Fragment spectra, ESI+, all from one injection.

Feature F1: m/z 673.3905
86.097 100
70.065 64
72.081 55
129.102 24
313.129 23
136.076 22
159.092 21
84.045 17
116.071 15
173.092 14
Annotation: By mass alone: 173.092 C7H13N2O3+, 159.092 C10H11N2+, 136.076 C8H10NO+, 116.071 C5H10NO2+, 86.097 C5H12N+, 84.045 C4H6NO+, 72.081 C4H10N+, 70.065 C4H8N+. Formula candidates: C33H57N2O12+ 0.24. RT 2.8 min.

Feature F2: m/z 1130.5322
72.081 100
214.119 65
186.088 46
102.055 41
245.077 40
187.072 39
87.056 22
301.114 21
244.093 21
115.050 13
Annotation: By mass alone: 115.050 C4H7N2O2+, 102.055 C4H8NO2+, 87.056 C3H7N2O+, 72.081 C4H10N+. RT 2.7 min.

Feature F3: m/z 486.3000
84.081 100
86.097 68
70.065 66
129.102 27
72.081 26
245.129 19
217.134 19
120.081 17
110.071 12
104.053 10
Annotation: By mass alone: 120.081 C8H10N+, 110.071 C5H8N3+, 86.097 C5H12N+, 84.081 C5H10N+, 72.081 C4H10N+, 70.065 C4H8N+. Formula candidates: C24H44N3O5S+ 0.39. RT 2.8 min.

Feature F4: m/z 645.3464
86.097 100 C5H12N+
185.129 45 C9H17N2O2+
72.081 44 C4H10N+
70.065 40 C4H8N+
157.134 29 C8H17N2O+
314.171 28 C14H24N3O5+
102.055 26 C4H8NO2+
201.087 24 C8H13N2O4+
215.139 19 C10H19N2O3+
243.134 19 C11H19N2O4+
Annotation: C28H49N6O11+; most likely C28H48N6O11 as [M+H]+. No structure assigned. RT 2.7 min.

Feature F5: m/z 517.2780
86.097 100 C5H12N+
72.081 55 C4H10N+
258.124 48 C14H16N3O2+
70.065 42 C4H8N+
329.161 31 C17H21N4O3+
187.087 27 C11H11N2O+
130.065 20 C9H8N+
143.118 20 C7H15N2O+
171.113 19 C8H15N2O2+
230.129 19 C13H16N3O+
Annotation: C25H37N6O6+; most likely C25H36N6O6 as [M+H]+. No structure assigned. This scan alone may not settle the call. RT 2.8 min.

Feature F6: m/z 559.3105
201.124 100 C9H17N2O3+
101.071 77 C4H9N2O+
86.097 71 C5H12N+
357.177 32 C15H25N4O6+
84.045 32 C4H6NO+
229.119 31 C10H17N2O4+
72.081 20 C4H10N+
70.065 17 C4H8N+
197.129 17 C10H17N2O2+
90.055 12 C3H8NO2+
Annotation: C24H43N6O9+; most likely C24H42N6O9 as [M+H]+. No structure assigned. RT 2.7 min.
Ranked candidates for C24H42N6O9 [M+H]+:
- CC(C)CC(NC(=O)C(N)CC(=O)O)C(=O)NC(CCC(N)=O)C(=O)NC(CC(C)C)C(=O)NC(C)C(=O)O (in silico): 0.10
- other: 0.90

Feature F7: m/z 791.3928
70.065 100 C4H8N+
183.149 83 C10H19N2O+
72.081 56 C4H10N+
211.144 53 C11H19N2O2+
86.097 47 C5H12N+
136.076 40 C8H10NO+
186.124 25 C8H16N3O2+
578.285 22
293.113 17 C14H17N2O5+
120.081 13 C8H10N+
Annotation: C36H55N8O12+; most likely C36H54N8O12 as [M+H]+. No structure assigned. RT 2.7 min.

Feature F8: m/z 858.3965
110.072 100 C5H8N3+
155.092 38 C6H11N4O+
266.125 36
70.065 26 C4H8N+
249.097 23
72.081 22 C4H10N+
86.097 18 C5H12N+
230.077 12
104.053 12 C4H10NS+
285.155 10
Annotation: Best ion formula, uncertain: C35H60N11O10S2+. RT 2.7 min.

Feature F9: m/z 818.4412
70.065 100 C4H8N+
169.134 44 C9H17N2O+
72.081 28 C4H10N+
311.172 22
197.129 21 C10H17N2O2+
147.113 20 C6H15N2O2+
604.346 19
129.102 19
294.179 16 C11H20N9O+
234.124 16 C12H16N3O2+
Annotation: [M+H]+ of C38H59N9O11; a weak lead is CC(C)C(N)C(=O)NC(CC(=O)O)C(=O)N1CCCC1C(=O)NC(C(=O)NC(CC(N)=O)C(=O)NC(Cc1ccccc1)C(=O)NC(CCCCN)C(=O)O)C(C)C or something close to it. RT 2.5 min.
Ranked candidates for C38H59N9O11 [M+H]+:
- CC(C)C(N)C(=O)NC(CC(=O)O)C(=O)N1CCCC1C(=O)NC(C(=O)NC(CC(N)=O)C(=O)NC(Cc1ccccc1)C(=O)NC(CCCCN)C(=O)O)C(C)C: 0.61
- other: 0.39

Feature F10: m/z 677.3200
86.097 100 C5H12N+
70.065 75 C4H8N+
677.326 40 C28H46N8NaO10+ precursor
72.081 36 C4H10N+
84.081 26 C5H10N+
129.102 21
207.113 21 C11H15N2O2+
120.081 20 C8H10N+
110.071 19 C5H8N3+
136.076 19 C8H10NO+
Annotation: Best ion formula, uncertain: C28H46N8NaO10+. Another ion of the same compound would help confirm this. RT 2.5 min.

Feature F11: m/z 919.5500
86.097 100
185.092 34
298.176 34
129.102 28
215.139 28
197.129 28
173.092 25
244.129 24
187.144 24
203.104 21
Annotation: By mass alone: 173.092 C7H13N2O3+, 86.097 C5H12N+. RT 2.6 min.

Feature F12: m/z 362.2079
70.065 100 C4H8N+
86.097 87 C5H12N+
263.139 58 C14H19N2O3+
72.081 56 C4H10N+
120.081 52 C8H10N+
110.071 39 C5H8N3+
217.137 36
116.071 32 C5H10NO2+
104.053 27
169.134 25 C9H17N2O+
Annotation: C19H28N3O4+; most likely C19H27N3O4 as [M+H]+. No structure assigned. RT 2.6 min.
Ranked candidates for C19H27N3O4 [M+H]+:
- Pro-Phe-Val, CC(C)C(NC(=O)C(Cc1ccccc1)NC(=O)C1CCCN1)C(=O)O: 0.09
- Phe-Pro-Val, CC(C)C(NC(=O)C1CCCN1C(=O)C(N)Cc1ccccc1)C(=O)O: 0.03
- other: 0.88

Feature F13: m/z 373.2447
86.097 100 C5H12N+
132.102 40 C6H14NO2+
196.145 37 C10H18N3O+
197.129 32 C10H17N2O2+
84.045 16 C4H6NO+
355.234 16 C17H31N4O4+
214.155 15 C10H20N3O2+
224.140 14 C11H18N3O2+
72.081 14 C4H10N+
129.102 12
Annotation: [M+H]+ of C17H32N4O5; a weak lead is Gln-Leu-Ile, CCC(C)C(NC(=O)C(CC(C)C)NC(=O)C(N)CCC(N)=O)C(=O)O or something close to it. RT 2.6 min.
Ranked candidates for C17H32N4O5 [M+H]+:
- Gln-Ile-Leu, CCC(C)C(NC(=O)C(N)CCC(N)=O)C(=O)NC(CC(C)C)C(=O)O: 0.08
- Gln-Leu-Ile, CCC(C)C(NC(=O)C(CC(C)C)NC(=O)C(N)CCC(N)=O)C(=O)O: 0.05
- Gln-Leu-Leu, CC(C)CC(NC(=O)C(CC(C)C)NC(=O)C(N)CCC(N)=O)C(=O)O: 0.05
- other: 0.82

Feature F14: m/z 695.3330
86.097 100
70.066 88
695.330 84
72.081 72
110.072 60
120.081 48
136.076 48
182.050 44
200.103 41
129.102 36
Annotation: By mass alone: 136.076 C8H10NO+, 120.081 C8H10N+, 110.072 C5H8N3+, 86.097 C5H12N+, 72.081 C4H10N+, 70.066 C4H8N+. RT 2.5 min.

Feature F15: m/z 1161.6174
215.139 100 C10H19N2O3+
86.097 78 C5H12N+
326.171 73
268.129 70
173.092 69 C7H13N2O3+
308.160 60
70.066 59 C4H8N+
397.208 59
243.135 54
197.129 53
Annotation: Best ion formula, uncertain: C50H89N12O17S+. RT 2.8 min.

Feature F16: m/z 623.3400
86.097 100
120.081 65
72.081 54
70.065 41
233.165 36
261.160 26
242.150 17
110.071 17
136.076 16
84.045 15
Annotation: By mass alone: 136.076 C8H10NO+, 120.081 C8H10N+, 110.071 C5H8N3+, 86.097 C5H12N+, 84.045 C4H6NO+, 72.081 C4H10N+, 70.065 C4H8N+. Formula candidates: C29H47N6O9+ 0.08. RT 2.7 min.

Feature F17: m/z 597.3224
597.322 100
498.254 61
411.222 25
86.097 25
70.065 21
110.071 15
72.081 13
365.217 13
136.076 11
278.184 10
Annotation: By mass alone: 136.076 C8H10NO+, 110.071 C5H8N3+, 86.097 C5H12N+, 72.081 C4H10N+, 70.065 C4H8N+. RT 2.6 min.

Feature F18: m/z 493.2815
493.282 100 C28H37N4O4+ precursor
86.097 81 C5H12N+
70.065 74 C4H8N+
265.086 54 C17H13O3+
72.081 46 C4H10N+
155.118 35 C8H15N2O+
110.071 30 C5H8N3+
120.081 24 C8H10N+
251.070 21 C16H11O3+
119.049 20 C8H7O+
Annotation: Best ion formula, uncertain: C28H37N4O4+. RT 2.6 min.
Ranked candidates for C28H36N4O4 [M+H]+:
- O=C1C2c3cc(ccc3OC2c2ccc(O)cc2)C2CC(O)=NCCCN1CCCCNCCCN2: 0.21
- other: 0.79

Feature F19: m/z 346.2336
86.097 100 C5H12N+
187.144 90 C9H19N2O2+
215.139 36 C10H19N2O3+
70.065 29 C4H8N+
110.071 29 C5H8N3+
74.060 16 C3H8NO+
84.045 14 C4H6NO+
101.071 13 C4H9N2O+
84.081 12 C5H10N+
72.081 11 C4H10N+
Annotation: [M+H]+ of C16H31N3O5; a weak lead is Thr-Leu-Ile, CCC(C)C(NC(=O)C(CC(C)C)NC(=O)C(N)C(C)O)C(=O)O or something close to it. Class: Polypeptides. RT 2.7 min.
Ranked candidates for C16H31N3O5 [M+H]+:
- Thr-Ile-Ile, CCC(C)C(NC(=O)C(NC(=O)C(N)C(C)O)C(C)CC)C(=O)O: 0.13
- Thr-Ile-Leu, CCC(C)C(NC(=O)C(N)C(C)O)C(=O)NC(CC(C)C)C(=O)O: 0.07
- Thr-Leu-Ile, CCC(C)C(NC(=O)C(CC(C)C)NC(=O)C(N)C(C)O)C(=O)O: 0.05
- other: 0.75

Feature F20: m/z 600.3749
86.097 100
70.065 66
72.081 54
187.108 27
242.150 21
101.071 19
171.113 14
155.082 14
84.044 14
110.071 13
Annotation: By mass alone: 155.082 C7H11N2O2+, 110.071 C5H8N3+, 101.071 C4H9N2O+, 86.097 C5H12N+, 84.044 C4H6NO+, 72.081 C4H10N+, 70.065 C4H8N+. RT 2.7 min.

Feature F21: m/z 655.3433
70.065 100 C4H8N+
199.108 72 C9H15N2O3+
86.097 64 C5H12N+
229.093 62 C8H13N4O4+
129.102 59
314.171 45 C14H24N3O5+
84.081 42 C5H10N+
136.076 33 C8H10NO+
116.071 31 C5H10NO2+
171.113 31 C8H15N2O2+
Annotation: C28H47N8O10+; most likely C28H46N8O10 as [M+H]+. No structure assigned. RT 2.5 min.

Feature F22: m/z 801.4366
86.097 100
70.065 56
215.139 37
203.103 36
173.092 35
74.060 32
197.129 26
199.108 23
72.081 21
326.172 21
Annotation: By mass alone: 173.092 C7H13N2O3+, 86.097 C5H12N+, 74.060 C3H8NO+, 72.081 C4H10N+, 70.065 C4H8N+. RT 2.7 min.

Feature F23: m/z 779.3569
70.065 100 C4H8N+
212.103 34 C9H14N3O3+
183.149 34 C10H19N2O+
297.192 17
396.225 14 C18H30N5O5+
368.230 13
211.144 10 C11H19N2O2+
86.097 9 C5H12N+
115.087 9 C5H11N2O+
397.207 7
Annotation: C34H51N8O13+; most likely C34H50N8O13 as [M+H]+. No structure assigned. RT 2.6 min.

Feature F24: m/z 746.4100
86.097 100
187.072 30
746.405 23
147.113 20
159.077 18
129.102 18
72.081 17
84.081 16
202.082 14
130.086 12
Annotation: By mass alone: 159.077 C6H11N2O3+, 147.113 C6H15N2O2+, 130.086 C6H12NO2+, 86.097 C5H12N+, 84.081 C5H10N+, 72.081 C4H10N+. RT 2.8 min.

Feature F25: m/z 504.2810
70.065 100 C4H8N+
86.097 99 C5H12N+
120.081 46 C8H10N+
72.081 36 C4H10N+
136.076 31 C8H10NO+
147.077 26 C5H11N2O3+
217.134 24 C13H17N2O+
183.149 18 C10H19N2O+
129.102 17
294.145 15 C14H20N3O4+
Annotation: Best ion formula, uncertain: C25H38N5O6+. RT 2.8 min.

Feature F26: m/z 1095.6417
70.065 100 C4H8N+
86.097 86 C5H12N+
183.149 57 C10H19N2O+
244.166 56 C11H22N3O3+
325.186 49
211.145 47 C11H19N2O2+
199.180 37 C11H23N2O+
231.097 35 C9H15N2O5+
227.176 32 C12H23N2O2+
302.134 25 C12H20N3O6+
Annotation: Best ion formula, uncertain: C50H87N12O15+. RT 2.8 min.

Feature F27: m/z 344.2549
86.097 100 C5H12N+
185.165 40 C10H21N2O+
72.081 33 C4H10N+
70.065 16 C4H8N+
199.181 11 C11H23N2O+
213.160 11 C11H21N2O2+
84.081 5 C5H10N+
110.071 5 C5H8N3+
129.102 5
120.081 4 C8H10N+
Annotation: [M+H]+ of C17H33N3O4; a weak lead is Val-Leu-Ile, CCC(C)C(NC(=O)C(CC(C)C)NC(=O)C(N)C(C)C)C(=O)O or something close to it. Class: Polypeptides. RT 2.7 min.
Ranked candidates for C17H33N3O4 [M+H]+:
- Val-Ile-Ile, CCC(C)C(NC(=O)C(NC(=O)C(N)C(C)C)C(C)CC)C(=O)O: 0.06
- Val-Ile-Leu, CCC(C)C(NC(=O)C(N)C(C)C)C(=O)NC(CC(C)C)C(=O)O: 0.04
- Val-Leu-Ile, CCC(C)C(NC(=O)C(CC(C)C)NC(=O)C(N)C(C)C)C(=O)O: 0.03
- other: 0.87

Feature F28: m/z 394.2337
136.076 100 C8H10NO+
86.097 65 C5H12N+
249.160 44 C14H21N2O2+
120.081 22 C8H10N+
72.081 19 C4H10N+
70.065 11 C4H8N+
277.154 11 C15H21N2O3+
129.102 6
231.171 6 C11H23N2O3+
249.123 5 C13H17N2O3+
Annotation: C20H32N3O5+; most likely C20H31N3O5 as [M+H]+. No structure assigned. RT 2.7 min.
Ranked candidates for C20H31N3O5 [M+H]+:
- Tyr-Val-Leu, CC(C)CC(NC(=O)C(NC(=O)C(N)Cc1ccc(O)cc1)C(C)C)C(=O)O: 0.07
- Val-Tyr-Ile, CCC(C)C(NC(=O)C(Cc1ccc(O)cc1)NC(=O)C(N)C(C)C)C(=O)O: 0.03
- other: 0.90

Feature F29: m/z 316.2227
86.097 100 C5H12N+
157.134 74 C8H17N2O+
185.129 19 C9H17N2O2+
70.065 14 C4H8N+
72.081 10 C4H10N+
110.071 10 C5H8N3+
84.081 8 C5H10N+
120.081 7 C8H10N+
132.102 5 C6H14NO2+
129.102 5
Annotation: [M+H]+ of C15H29N3O4; a weak lead is Ala-Leu-Ile, CCC(C)C(NC(=O)C(CC(C)C)NC(=O)C(C)N)C(=O)O or something close to it. RT 2.6 min.

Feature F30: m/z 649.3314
72.081 100 C4H10N+
120.081 44 C8H10N+
86.097 27 C5H12N+
70.065 20 C4H8N+
129.102 18
157.097 14 C7H13N2O2+
172.072 13 C6H10N3O3+
319.140 13
271.140 9 C11H19N4O4+
231.149 8 C14H19N2O+
Annotation: C29H45N8O9+; most likely C29H44N8O9 as [M+H]+. No structure assigned. RT 2.7 min.

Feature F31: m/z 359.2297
86.097 100 C5H12N+
200.140 36 C9H18N3O2+
183.113 14 C9H15N2O2+
228.135 10 C10H18N3O3+
70.066 9 C4H8N+
155.118 8 C8H15N2O+
201.124 8 C9H17N2O3+
84.081 7 C5H10N+
72.081 6 C4H10N+
129.102 6
Annotation: [M+H]+ of C16H30N4O5; a weak lead is Leu-Asn-Ile, CCC(C)C(NC(=O)C(CC(N)=O)NC(=O)C(N)CC(C)C)C(=O)O or something close to it. RT 2.7 min.
Ranked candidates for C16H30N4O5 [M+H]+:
- Leu-Asn-Ile, CCC(C)C(NC(=O)C(CC(N)=O)NC(=O)C(N)CC(C)C)C(=O)O: 0.17
- Ile-Asn-Ile, CCC(C)C(N)C(=O)NC(CC(N)=O)C(=O)NC(C(=O)O)C(C)CC: 0.12
- Ile-Asn-Leu, CCC(C)C(N)C(=O)NC(CC(N)=O)C(=O)NC(CC(C)C)C(=O)O: 0.07
- Leu-Asn-Leu, CC(C)CC(N)C(=O)NC(CC(N)=O)C(=O)NC(CC(C)C)C(=O)O: 0.06
- other: 0.58

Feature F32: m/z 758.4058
86.097 100 C5H12N+
243.134 62 C11H19N2O4+
215.139 42 C10H19N2O3+
243.109 19 C9H15N4O4+
70.065 18 C4H8N+
172.072 13 C6H10N3O3+
87.055 13 C3H7N2O+
185.129 12 C9H17N2O2+
314.144 12 C11H24NO9+
72.081 11 C4H10N+
Annotation: C32H56N9O12+; most likely C32H55N9O12 as [M+H]+. No structure assigned. RT 2.6 min.

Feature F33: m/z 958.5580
72.081 100 C4H10N+
86.097 90 C5H12N+
328.186 54 C15H26N3O5+
185.165 45 C10H21N2O+
300.155 42 C13H22N3O5+
213.160 35 C11H21N2O2+
147.113 27 C6H15N2O2+
229.119 24 C10H17N2O4+
129.102 19
399.223 18
Annotation: Best ion formula, uncertain: C42H76N11O14+. RT 2.8 min.

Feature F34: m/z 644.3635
86.097 100 C5H12N+
72.081 78 C4H10N+
70.065 54 C4H8N+
185.165 25 C10H21N2O+
185.129 24 C9H17N2O2+
328.187 19 C15H26N3O5+
136.076 19 C8H10NO+
157.134 18 C8H17N2O+
399.224 16
300.156 16 C13H22N3O5+
Annotation: C28H50N7O10+; most likely C28H49N7O10 as [M+H]+. No structure assigned. RT 2.6 min.

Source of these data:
Organism or sample type: Mus musculus
Mass spectrometer: Q Exactive
Material: caecum
Method: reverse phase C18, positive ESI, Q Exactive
Extract: methanol-water (1:1)
Title: ABX 3D Mouse Plates 1-16
Keywords: 3DMouse
